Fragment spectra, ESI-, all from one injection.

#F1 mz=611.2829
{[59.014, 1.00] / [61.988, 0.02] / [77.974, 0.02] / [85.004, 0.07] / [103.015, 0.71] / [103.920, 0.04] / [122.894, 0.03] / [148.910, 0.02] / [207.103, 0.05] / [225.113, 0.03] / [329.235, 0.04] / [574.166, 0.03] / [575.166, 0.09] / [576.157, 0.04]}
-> Tentative formulas, best first: C29H43N2O12- (score 0.24, explains 60%). By mass alone: 59.014 C2H3O2-. Energy setting: 27.5.

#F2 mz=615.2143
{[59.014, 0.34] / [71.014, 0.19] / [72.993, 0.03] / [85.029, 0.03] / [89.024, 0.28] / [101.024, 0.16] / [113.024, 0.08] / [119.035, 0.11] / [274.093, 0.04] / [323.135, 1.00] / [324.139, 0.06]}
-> Best ion formula, uncertain: C24H39O18-. Estimated probability 0.76. Energy setting: 27.5.
Peak assignments: 323.135 = C13H23O9-; 119.035 = C4H7O4-; 113.024 = C5H5O3-; 101.024 = C4H5O3-; 89.024 = C3H5O3-; 71.014 = C3H3O2-; 59.014 = C2H3O2-
Chance of each structure for C24H40O18 [M-H]-: CC(=O)OC1C(C)OC(O)C(OC2OC(C)C(OC3OCC(O)C(O)C3O)C(O)C2O)C1OC1OC(CO)C(O)C1O 4%; OCCC(O)C(O)C(O)COC1C2COC1C(O)C(OC1C(O)C(CO)OC(OC3C4COC3C(O)C(O)O4)C1O)O2 4%; CC1OC(OC2C(O)C(C)OC(OC3C(OC4C(C(=O)O)OC(CO)C4O)OC(C)C(O)C3O)C2O)C(O)C(O)C1O 3%; none of these 89%

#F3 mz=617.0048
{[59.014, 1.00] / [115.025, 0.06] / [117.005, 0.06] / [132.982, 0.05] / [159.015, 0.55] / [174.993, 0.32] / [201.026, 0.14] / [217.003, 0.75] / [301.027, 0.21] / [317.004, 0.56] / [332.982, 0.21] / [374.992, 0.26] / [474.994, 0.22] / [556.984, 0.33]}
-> Neutral losses: C2H4O2 to 556.984. By mass alone: 59.014 C2H3O2-. Energy setting: 27.5.

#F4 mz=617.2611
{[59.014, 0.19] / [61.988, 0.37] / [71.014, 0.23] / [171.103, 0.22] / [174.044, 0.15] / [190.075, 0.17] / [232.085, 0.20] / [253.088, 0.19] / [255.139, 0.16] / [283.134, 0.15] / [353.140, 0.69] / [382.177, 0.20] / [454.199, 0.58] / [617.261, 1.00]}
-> Best ion formula, uncertain: C32H41O12-. Estimated probability 0.58. Energy setting: 27.5.
Peak assignments: 617.261 = C32H41O12- precursor; 353.140 = C21H21O5-; 255.139 = C17H19O2-; 253.088 = C16H13O3-; 171.103 = C9H15O3-; 71.014 = C3H3O2-; 59.014 = C2H3O2-

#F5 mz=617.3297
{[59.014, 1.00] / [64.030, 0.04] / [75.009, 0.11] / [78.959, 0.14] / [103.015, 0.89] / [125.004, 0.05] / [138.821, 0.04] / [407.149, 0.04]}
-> By mass alone: 75.009 C2H3O3-, 59.014 C2H3O2-. Energy setting: 27.5.

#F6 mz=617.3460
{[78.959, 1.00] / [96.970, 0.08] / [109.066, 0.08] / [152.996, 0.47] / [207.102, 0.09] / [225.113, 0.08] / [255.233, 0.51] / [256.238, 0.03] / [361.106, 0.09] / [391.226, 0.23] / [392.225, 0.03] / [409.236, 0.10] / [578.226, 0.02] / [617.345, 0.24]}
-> A weak lead: PA 28:3;O2, C31H55O10P, [M-H]-. Estimated probability 0.64. Energy setting: 27.5.
Peak assignments: 617.345 = C31H54O10P- precursor; 391.226 = C19H36O6P-; 361.106 = C15H22O8P-; 255.233 = C16H31O2-; 225.113 = C12H17O4-; 207.102 = C12H15O3-; 152.996 = C3H6O5P-; 109.066 = C7H9O-; 96.970 = H2O4P-; 78.959 = O3P-

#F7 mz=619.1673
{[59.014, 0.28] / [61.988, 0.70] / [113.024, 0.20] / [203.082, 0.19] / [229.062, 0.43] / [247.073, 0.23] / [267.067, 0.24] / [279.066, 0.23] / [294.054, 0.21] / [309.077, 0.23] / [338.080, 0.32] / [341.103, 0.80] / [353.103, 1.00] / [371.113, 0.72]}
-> The ion is C29H31O15-. Estimated probability 0.99. Energy setting: 27.5.
Peak assignments: 371.113 = C20H19O7-; 341.103 = C19H17O6-; 338.080 = C19H14O6-•; 309.077 = C18H13O5-; 294.054 = C17H10O5-•; 279.066 = C17H11O4-; 267.067 = C16H11O4-; 113.024 = C5H5O3-; 59.014 = C2H3O2-

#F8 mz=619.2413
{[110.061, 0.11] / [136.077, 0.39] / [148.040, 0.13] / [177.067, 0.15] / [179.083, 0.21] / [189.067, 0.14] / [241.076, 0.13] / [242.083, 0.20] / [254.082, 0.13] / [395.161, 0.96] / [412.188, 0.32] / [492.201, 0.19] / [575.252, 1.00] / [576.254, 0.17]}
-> Tentative formulas, best first: C32H35N4O9- (score 0.12, explains 89%). Neutral losses: CO2 to 575.252. By mass alone: 136.077 C8H10NO-, 110.061 C6H8NO-. Energy setting: 27.5.

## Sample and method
Organism listed for the study: Lygodium japonicum
Instrument: Q Exactive
Data set: Reference metabolome of Lygodium japonicum, several tissues, redundant spectra removed
